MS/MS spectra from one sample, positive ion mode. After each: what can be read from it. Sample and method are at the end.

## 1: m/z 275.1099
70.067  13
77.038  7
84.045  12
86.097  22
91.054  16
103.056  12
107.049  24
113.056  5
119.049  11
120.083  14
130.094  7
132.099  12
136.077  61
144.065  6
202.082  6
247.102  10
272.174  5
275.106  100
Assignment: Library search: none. No confident formula. Fragments with one fitting formula: 144.065 C6H10NO3+, 91.054 C7H7+, 84.045 C4H6NO+, 77.038 C6H5+. Commonly read as 91.054 (benzyl or tropylium), 84.045 (glutamate or glutamine fragment), though other structures fit. It comes off at 1.7 min.

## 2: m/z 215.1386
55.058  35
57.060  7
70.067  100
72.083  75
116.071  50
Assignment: Composition C10H19N2O3+; not identified further. This scan alone may not settle the call. Much of the strong signal is not assigned to this ion. It comes off at 1.7 min.

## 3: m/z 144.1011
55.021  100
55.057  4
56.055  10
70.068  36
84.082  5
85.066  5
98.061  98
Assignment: Ion formula probably C7H14NO2+. This scan alone may not settle the call. Much of the strong signal is not assigned to this ion. It comes off at 1.7 min.

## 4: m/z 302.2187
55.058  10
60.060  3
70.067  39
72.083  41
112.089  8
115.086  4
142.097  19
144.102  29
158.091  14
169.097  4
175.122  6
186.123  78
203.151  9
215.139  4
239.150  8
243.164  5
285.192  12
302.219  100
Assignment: Composition C13H28N5O3+; not identified further. It comes off at 1.7 min.

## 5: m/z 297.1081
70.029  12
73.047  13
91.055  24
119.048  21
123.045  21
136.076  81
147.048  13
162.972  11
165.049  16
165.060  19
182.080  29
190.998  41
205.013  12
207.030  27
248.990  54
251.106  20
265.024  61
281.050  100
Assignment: C13H17N2O6+; most likely C13H16N2O6 as [M+H]+. No structure assigned. Much of the strong signal is not assigned to this ion. It comes off at 1.7 min.

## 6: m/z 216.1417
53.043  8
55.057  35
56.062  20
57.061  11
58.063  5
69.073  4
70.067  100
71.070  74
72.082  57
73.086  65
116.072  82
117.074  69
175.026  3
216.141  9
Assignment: Composition C10H19N2O3+; not identified further. The selected precursor is its M+1 isotope peak. It comes off at 1.7 min.

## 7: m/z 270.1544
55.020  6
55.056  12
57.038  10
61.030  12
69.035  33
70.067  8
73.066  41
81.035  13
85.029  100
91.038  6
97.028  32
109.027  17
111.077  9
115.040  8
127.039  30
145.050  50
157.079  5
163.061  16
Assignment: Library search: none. No confident formula. Fragments with one fitting formula: 91.038 C3H7O3+, 85.029 C4H5O2+, 81.035 C5H5O+. It comes off at 1.7 min.

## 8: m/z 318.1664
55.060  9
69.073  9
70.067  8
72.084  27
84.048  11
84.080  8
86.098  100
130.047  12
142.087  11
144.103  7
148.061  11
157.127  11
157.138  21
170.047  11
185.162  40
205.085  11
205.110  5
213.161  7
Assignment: Composition C13H24N3O6+; not identified further. This scan alone may not settle the call. It comes off at 1.7 min.

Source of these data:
Source given for the study: vinegar
Acquired on: Agilent 5977B,  TripleTOF5600
Sample: material: commercial vinegar
Study: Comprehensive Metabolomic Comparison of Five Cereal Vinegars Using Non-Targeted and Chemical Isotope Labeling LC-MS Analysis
